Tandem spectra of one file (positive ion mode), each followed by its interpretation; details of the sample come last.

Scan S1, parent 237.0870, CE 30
219.1133 2 | 209.1396 1 | 202.0503 2 | 194.1294 2 | 192.0661 6 "C10H10NO3+" | 174.0554 5 "C10H8NO2+" | 166.0616 1 | 164.0711 1 | 150.0555 2 | 146.0605 6 "C9H8NO+" | 140.0685 2 | 138.0529 3 | 136.0760 8 "C8H10NO+" | 120.0811 100 "C8H10N+" | 110.0716 2 | 94.0653 3 | 86.0967 2 | 70.0653 2
Annotation?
[M+H]+ of C11H12N2O4, probably Formylkynurenine, NC(CC(=O)c1ccccc1NC=O)C(=O)O. Confidence 0.81.
Structure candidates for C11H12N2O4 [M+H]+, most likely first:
Formylkynurenine, NC(CC(=O)c1ccccc1NC=O)C(=O)O, p=81%
4-(2-aminophenyl)-2-formamido-4-oxobutanoic acid, Nc1ccccc1C(=O)CC(NC=O)C(=O)O, p=5%
not listed, p=14%

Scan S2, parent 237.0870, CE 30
237.0887 5 "C11H13N2O4+ (precursor)" | 220.1084 4 | 219.1137 11 | 219.0762 4 | 209.1400 9 | 209.1204 3 | 195.1138 3 | 194.1295 15 | 191.1634 3 | 181.0978 4 "C9H13N2O2+" | 166.0618 12 | 164.1186 6 | 146.0606 23 "C9H8NO+" | 140.0687 31 | 138.0530 43 | 121.0846 4 | 120.0812 100 "C8H10N+" | 110.0716 20 | 86.0967 8 | 84.0810 6 "C5H10N+" | 72.0810 7 | 70.0654 13 "C4H8N+"
What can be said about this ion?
Ion formula probably C11H13N2O4+. Confidence 0.62.

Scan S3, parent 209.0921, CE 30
209.0927 31 "C10H13N2O3+ (precursor)" | 181.1341 15 | 181.1088 12 | 181.0979 63 "C9H13N2O2+" | 179.1548 32 | 166.0616 6 | 164.0986 6 | 153.1392 6 | 146.0878 4 | 139.0870 100 "C7H11N2O+" | 136.0875 6 | 125.0713 25 "C6H9N2O+" | 121.0764 11 "C7H9N2+" | 120.0811 6 "C8H10N+" | 110.0716 13 | 109.0763 8 "C6H9N2+" | 94.0654 5 "C6H8N+" | 86.0967 10 | 84.0810 12 "C5H10N+" | 84.0446 17 "C4H6NO+" | 71.0858 24 | 70.0654 61 "C4H8N+"
Best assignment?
[M+H]+ of C10H12N2O3; best candidate, uncertain: Kynurenine, Nc1ccccc1C(=O)CC(N)C(=O)O. Confidence 0.58.
Structure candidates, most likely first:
Kynurenine, Nc1ccccc1C(=O)CC(N)C(=O)O as [M+H]+, p=58%
Cyclo(Pro-Glu), O=C(O)CCC1NC(=O)C2CCCN2C1=O as [M+H-H2O]+, p=5%
not listed, p=37%

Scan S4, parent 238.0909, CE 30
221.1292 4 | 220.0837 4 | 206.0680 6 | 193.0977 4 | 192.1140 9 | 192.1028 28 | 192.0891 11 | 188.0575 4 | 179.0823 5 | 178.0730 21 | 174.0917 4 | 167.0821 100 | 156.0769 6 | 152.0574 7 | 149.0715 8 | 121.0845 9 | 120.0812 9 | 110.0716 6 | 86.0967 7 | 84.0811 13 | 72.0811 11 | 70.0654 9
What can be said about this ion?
By mass alone: 156.0769 C6H10N3O2+, 120.0812 C8H10N+, 110.0716 C5H8N3+, 86.0967 C5H12N+, 84.0811 C5H10N+, 72.0811 C4H10N+, 70.0654 C4H8N+. No confident formula. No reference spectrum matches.

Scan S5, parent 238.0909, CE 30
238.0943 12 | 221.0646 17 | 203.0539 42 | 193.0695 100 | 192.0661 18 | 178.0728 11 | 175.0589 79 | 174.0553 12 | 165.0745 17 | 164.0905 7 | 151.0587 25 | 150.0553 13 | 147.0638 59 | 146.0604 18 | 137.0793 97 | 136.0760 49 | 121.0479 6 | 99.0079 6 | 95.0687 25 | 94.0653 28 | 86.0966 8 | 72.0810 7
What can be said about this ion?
Ion formula C11H13N2O4+; adduct and structure open. What was isolated is the M+1 isotope of that ion.

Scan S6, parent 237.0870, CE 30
237.0888 2 "C11H13N2O4+ (precursor)" | 220.1088 3 | 219.1135 6 | 219.0771 2 | 209.1399 7 | 198.1241 3 | 194.1295 9 | 191.1186 2 | 181.0978 3 | 175.1198 2 | 166.0615 6 | 164.1189 4 | 146.0605 14 "C9H8NO+" | 140.0686 18 | 138.0530 23 | 136.0760 2 | 120.0811 100 "C8H10N+" | 110.0716 12 | 86.0966 6 | 84.0810 4 | 72.0810 5 | 70.0654 8 "C4H8N+"
Which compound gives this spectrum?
Ion formula probably C11H13N2O4+. Confidence 0.62.

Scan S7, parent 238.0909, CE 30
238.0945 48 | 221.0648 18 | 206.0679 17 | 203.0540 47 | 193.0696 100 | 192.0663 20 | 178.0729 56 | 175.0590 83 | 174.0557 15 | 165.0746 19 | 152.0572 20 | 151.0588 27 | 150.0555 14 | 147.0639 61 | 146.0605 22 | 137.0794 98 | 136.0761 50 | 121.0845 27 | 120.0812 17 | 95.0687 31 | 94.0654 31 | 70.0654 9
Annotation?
Ion formula C11H13N2O4+; adduct and structure open. What was isolated is the M+1 isotope of that ion.

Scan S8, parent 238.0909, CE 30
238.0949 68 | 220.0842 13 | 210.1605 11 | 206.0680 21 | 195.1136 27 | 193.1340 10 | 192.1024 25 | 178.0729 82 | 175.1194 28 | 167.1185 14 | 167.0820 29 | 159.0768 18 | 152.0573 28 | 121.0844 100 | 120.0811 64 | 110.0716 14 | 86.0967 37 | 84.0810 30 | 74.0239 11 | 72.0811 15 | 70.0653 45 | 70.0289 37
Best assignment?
By mass alone: 159.0768 C6H11N2O3+, 120.0811 C8H10N+, 110.0716 C5H8N3+, 86.0967 C5H12N+, 84.0810 C5H10N+, 74.0239 C2H4NO2+, 72.0811 C4H10N+, 70.0653 C4H8N+, 70.0289 C3H4NO+. Possible markers: 120.0811 (phenylalanine immonium), 86.0967 (leucine or isoleucine immonium), 84.0810 (lysine or pipecolate immonium). No confident formula. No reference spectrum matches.

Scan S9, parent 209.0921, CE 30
209.0928 33 "C10H13N2O3+ (precursor)" | 181.1341 17 | 181.1088 16 | 181.0979 77 "C9H13N2O2+" | 179.1548 31 | 166.0616 8 | 164.0986 9 | 146.0879 7 | 139.0870 100 "C7H11N2O+" | 136.0872 9 | 125.0713 31 "C6H9N2O+" | 121.0763 10 "C7H9N2+" | 120.0812 9 "C8H10N+" | 110.0716 16 | 109.0764 7 "C6H9N2+" | 94.0654 8 "C6H8N+" | 87.0555 7 "C3H7N2O+" | 86.0967 8 | 84.0810 15 "C5H10N+" | 84.0446 18 "C4H6NO+" | 71.0857 24 | 70.0654 72 "C4H8N+"
Which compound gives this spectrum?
[M+H]+ of C10H12N2O3; best candidate, uncertain: Kynurenine, Nc1ccccc1C(=O)CC(N)C(=O)O. Confidence 0.59.
Structure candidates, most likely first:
Kynurenine, Nc1ccccc1C(=O)CC(N)C(=O)O as [M+H]+, p=59%
Cyclo(Pro-Glu), O=C(O)CCC1NC(=O)C2CCCN2C1=O as [M+H-H2O]+, p=5%
not listed, p=36%

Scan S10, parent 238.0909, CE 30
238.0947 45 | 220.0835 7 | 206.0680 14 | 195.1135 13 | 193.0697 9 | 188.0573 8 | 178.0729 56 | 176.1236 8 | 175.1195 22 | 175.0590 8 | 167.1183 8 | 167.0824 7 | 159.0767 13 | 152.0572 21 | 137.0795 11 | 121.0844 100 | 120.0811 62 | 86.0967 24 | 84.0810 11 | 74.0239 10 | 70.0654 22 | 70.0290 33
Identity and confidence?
Ion formula probably C11H13N2O4+. What was isolated is the M+1 isotope of that ion.

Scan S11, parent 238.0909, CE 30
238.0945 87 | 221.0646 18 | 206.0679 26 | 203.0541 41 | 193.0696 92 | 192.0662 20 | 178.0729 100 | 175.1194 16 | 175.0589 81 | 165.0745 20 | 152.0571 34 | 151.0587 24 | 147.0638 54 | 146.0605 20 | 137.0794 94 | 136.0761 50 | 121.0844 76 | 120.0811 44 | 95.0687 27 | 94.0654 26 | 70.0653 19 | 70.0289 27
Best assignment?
Ion formula C11H13N2O4+; adduct and structure open. What was isolated is the M+1 isotope of that ion.

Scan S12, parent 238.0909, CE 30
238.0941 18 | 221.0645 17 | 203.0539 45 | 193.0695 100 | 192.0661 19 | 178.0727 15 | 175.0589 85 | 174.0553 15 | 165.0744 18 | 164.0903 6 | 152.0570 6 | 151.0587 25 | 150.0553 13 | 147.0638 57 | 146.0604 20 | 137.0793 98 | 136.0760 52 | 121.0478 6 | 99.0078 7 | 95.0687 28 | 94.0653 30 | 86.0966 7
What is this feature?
Ion formula C11H13N2O4+; adduct and structure open. What was isolated is the M+1 isotope of that ion.

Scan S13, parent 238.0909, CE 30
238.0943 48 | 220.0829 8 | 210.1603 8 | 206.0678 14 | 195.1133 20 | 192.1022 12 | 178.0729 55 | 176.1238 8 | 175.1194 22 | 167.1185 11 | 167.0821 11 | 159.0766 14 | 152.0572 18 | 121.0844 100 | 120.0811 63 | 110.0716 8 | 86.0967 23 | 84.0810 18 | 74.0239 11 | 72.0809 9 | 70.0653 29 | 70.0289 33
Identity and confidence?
Ion formula probably C11H13N2O4+. What was isolated is the M+1 isotope of that ion.

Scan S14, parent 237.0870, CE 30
220.1088 1 | 219.1135 2 | 209.1400 2 | 194.1295 4 | 192.0661 3 | 174.0555 2 | 166.0616 2 | 146.0606 5 "C9H8NO+" | 140.0687 4 | 138.0530 5 | 136.0762 3 | 120.0811 100 "C8H10N+" | 110.0716 3 | 94.0655 1 | 86.0967 2 | 84.0810 1 | 72.0810 2 | 70.0654 3
Identity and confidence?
Ion formula probably C11H13N2O4+. Confidence 0.62.

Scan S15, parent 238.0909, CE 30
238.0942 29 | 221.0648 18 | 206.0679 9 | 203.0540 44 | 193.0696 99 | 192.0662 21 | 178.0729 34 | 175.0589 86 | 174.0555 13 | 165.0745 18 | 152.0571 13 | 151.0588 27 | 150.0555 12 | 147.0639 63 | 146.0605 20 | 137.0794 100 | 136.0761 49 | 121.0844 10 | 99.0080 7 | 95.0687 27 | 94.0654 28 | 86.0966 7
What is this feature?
Ion formula C11H13N2O4+; adduct and structure open. What was isolated is the M+1 isotope of that ion.

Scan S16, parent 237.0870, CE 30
237.0882 1 "C11H13N2O4+ (precursor)" | 220.0612 3 | 219.1133 2 | 209.1398 1 | 202.0505 9 "C11H8NO3+" | 194.1294 3 | 192.0661 22 "C10H10NO3+" | 174.0554 17 "C10H8NO2+" | 164.0711 4 | 163.0872 2 | 150.0554 7 "C8H8NO2+" | 146.0605 16 "C9H8NO+" | 140.0686 2 | 138.0530 3 | 136.0760 27 "C8H10NO+" | 120.0811 100 "C8H10N+" | 120.0448 2 | 110.0715 2 | 99.0079 1 | 94.0654 9 "C6H8N+" | 86.0967 2 | 70.0653 2
Which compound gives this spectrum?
[M+H]+ of C11H12N2O4, probably Formylkynurenine, NC(CC(=O)c1ccccc1NC=O)C(=O)O. Confidence 0.82.
Structure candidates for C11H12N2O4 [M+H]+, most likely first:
Formylkynurenine, NC(CC(=O)c1ccccc1NC=O)C(=O)O, p=82%
4-(2-aminophenyl)-2-formamido-4-oxobutanoic acid, Nc1ccccc1C(=O)CC(NC=O)C(=O)O, p=5%
not listed, p=13%

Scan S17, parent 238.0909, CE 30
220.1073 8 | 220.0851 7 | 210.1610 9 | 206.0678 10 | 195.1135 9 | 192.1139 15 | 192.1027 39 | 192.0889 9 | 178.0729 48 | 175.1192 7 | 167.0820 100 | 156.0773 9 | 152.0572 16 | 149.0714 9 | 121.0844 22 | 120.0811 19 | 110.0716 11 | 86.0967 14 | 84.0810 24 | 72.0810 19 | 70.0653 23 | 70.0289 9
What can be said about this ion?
By mass alone: 156.0773 C6H10N3O2+, 120.0811 C8H10N+, 110.0716 C5H8N3+, 86.0967 C5H12N+, 84.0810 C5H10N+, 72.0810 C4H10N+, 70.0653 C4H8N+, 70.0289 C3H4NO+. Possible markers: 120.0811 (phenylalanine immonium), 84.0810 (lysine or pipecolate immonium), 70.0653 (proline immonium). No confident formula. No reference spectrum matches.

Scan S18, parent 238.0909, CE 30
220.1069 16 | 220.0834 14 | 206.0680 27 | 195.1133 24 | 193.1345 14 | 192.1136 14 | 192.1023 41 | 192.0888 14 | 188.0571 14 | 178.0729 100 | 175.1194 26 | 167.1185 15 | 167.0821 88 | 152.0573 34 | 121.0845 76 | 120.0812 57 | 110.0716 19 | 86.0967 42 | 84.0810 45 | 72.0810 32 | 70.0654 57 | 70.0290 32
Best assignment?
Ion formula probably C11H13N2O4+. What was isolated is the M+1 isotope of that ion.

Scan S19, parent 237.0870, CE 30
237.0902 4 "C11H13N2O4+ (precursor)" | 220.0611 11 "C11H10NO4+" | 202.0505 27 "C11H8NO3+" | 194.1295 3 | 192.0661 73 "C10H10NO3+" | 191.0822 2 | 174.0554 57 "C10H8NO2+" | 164.0711 14 "C9H10NO2+" | 163.0871 6 "C9H11N2O+" | 150.0554 24 "C8H8NO2+" | 148.0399 3 | 146.0604 50 "C9H8NO+" | 138.0529 3 | 136.0760 89 "C8H10NO+" | 120.0811 100 "C8H10N+" | 120.0447 7 "C7H6NO+" | 118.0654 4 "C8H8N+" | 110.0716 2 | 99.0079 6 "C4H3O3+" | 94.0653 35 "C6H8N+" | 74.0239 4 | 70.0653 2
Annotation?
[M+H]+ of C11H12N2O4, probably Formylkynurenine, NC(CC(=O)c1ccccc1NC=O)C(=O)O. Confidence 0.80.
Structure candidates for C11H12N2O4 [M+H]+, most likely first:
Formylkynurenine, NC(CC(=O)c1ccccc1NC=O)C(=O)O, p=80%
4-(2-aminophenyl)-2-formamido-4-oxobutanoic acid, Nc1ccccc1C(=O)CC(NC=O)C(=O)O, p=5%
not listed, p=15%

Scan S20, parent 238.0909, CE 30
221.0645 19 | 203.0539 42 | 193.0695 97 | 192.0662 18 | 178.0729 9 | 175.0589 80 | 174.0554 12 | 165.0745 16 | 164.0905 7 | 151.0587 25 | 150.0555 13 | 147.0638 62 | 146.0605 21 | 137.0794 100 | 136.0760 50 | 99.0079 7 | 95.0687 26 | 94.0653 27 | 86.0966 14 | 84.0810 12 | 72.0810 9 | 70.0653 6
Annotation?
Ion formula C11H13N2O4+; adduct and structure open. What was isolated is the M+1 isotope of that ion.

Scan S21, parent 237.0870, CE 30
220.1091 2 | 219.1134 3 | 219.0771 1 | 209.1398 3 | 198.1243 1 | 194.1294 6 | 192.0660 1 | 181.0978 1 | 175.1193 1 | 166.0616 3 | 164.1186 2 | 146.0605 7 "C9H8NO+" | 140.0686 7 | 138.0530 10 | 136.0761 2 | 120.0811 100 "C8H10N+" | 112.0871 1 | 110.0716 6 | 86.0967 3 | 84.0810 2 | 72.0810 2 | 70.0654 5 "C4H8N+"
Best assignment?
Ion formula probably C11H13N2O4+. Confidence 0.62.

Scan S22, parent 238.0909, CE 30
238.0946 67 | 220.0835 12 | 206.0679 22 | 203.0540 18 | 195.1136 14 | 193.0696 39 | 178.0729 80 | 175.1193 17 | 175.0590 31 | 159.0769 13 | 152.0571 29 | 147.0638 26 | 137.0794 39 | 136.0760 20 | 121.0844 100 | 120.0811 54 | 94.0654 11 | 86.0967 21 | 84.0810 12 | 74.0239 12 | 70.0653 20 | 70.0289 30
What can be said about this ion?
Ion formula C11H13N2O4+; adduct and structure open. What was isolated is the M+1 isotope of that ion.

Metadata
Sample origin: Bacteroides uniformis
MS platform: Thermo Orbitrap Exploris 480
Strain: strain G2
Medium: tryptic soy broth
Material: culture supernatant
Run details: chromatography: Reversed phase; CORTECS UPLC T3 (50 x 2.1mm, 1.6um); condition: Control; sample source: Human gut bacteria
Study: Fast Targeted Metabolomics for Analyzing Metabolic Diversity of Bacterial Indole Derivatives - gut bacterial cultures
